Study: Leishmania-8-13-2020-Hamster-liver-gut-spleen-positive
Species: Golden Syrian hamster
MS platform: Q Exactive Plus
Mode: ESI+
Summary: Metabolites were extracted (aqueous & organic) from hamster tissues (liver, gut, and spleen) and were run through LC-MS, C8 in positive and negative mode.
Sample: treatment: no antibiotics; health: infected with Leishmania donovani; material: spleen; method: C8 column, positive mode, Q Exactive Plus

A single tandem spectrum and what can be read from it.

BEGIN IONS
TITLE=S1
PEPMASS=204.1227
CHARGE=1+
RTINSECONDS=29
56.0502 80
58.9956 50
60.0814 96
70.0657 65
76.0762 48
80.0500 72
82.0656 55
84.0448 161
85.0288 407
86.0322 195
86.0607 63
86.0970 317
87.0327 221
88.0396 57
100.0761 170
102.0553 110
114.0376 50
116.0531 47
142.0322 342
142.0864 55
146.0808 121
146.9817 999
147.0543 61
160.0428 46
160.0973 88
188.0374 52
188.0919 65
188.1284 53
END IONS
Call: Fragment formulas: 146.0808 C6H12NO3+, 102.0553 C4H8NO2+, 100.0761 C5H10NO+, 86.0970 C5H12N+, 85.0288 C4H5O2+, 84.0448 C4H6NO+. Best ion formula, uncertain: C9H18NO4+. Some main peaks are unassigned, so the spectrum may be mixed.
